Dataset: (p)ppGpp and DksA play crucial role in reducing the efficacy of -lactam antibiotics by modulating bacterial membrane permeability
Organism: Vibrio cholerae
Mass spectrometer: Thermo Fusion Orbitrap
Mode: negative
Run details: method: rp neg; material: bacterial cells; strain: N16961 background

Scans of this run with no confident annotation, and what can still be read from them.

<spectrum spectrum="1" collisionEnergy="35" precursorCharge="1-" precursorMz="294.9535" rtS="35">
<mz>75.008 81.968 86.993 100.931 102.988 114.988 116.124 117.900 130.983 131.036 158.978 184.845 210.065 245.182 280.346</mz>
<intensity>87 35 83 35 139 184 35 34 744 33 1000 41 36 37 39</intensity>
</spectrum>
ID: Reads as inorganic or metal-containing ion.

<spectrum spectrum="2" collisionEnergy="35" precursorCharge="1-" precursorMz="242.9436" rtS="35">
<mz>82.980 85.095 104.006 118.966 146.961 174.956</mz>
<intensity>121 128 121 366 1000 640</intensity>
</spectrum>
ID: Reads as inorganic or metal-containing ion. A better scan would help confirm this.

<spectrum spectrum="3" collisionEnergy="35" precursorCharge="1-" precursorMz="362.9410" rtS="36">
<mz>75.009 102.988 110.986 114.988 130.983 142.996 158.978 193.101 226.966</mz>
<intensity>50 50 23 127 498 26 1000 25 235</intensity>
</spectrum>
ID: Reads as inorganic or metal-containing ion.

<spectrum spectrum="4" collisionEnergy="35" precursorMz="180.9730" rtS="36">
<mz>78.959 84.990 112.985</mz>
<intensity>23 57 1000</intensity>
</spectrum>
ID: Ion formula probably C3HF3NaO4-. This ion alone may not settle the call.
Peak assignments: 84.990: CF3O- (C2HNaO3 lost); 112.985: C2F3O2- (CHNaO2 lost)

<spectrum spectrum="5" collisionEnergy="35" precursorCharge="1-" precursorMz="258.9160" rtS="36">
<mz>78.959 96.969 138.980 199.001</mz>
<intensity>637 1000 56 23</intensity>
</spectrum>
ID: Reads as inorganic or metal-containing ion. The spectrum may be mixed.

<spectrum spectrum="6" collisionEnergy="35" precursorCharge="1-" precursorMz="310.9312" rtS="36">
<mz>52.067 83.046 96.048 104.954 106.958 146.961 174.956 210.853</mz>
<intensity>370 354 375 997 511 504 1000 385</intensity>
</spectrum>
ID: Reads as inorganic or metal-containing ion.

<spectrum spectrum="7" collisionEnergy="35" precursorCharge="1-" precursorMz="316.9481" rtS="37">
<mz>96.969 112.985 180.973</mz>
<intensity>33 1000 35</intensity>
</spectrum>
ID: Reads as inorganic or metal-containing ion.

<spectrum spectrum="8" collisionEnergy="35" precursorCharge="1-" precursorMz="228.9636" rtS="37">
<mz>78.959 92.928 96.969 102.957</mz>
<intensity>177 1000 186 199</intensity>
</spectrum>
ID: Reads as inorganic or metal-containing ion.
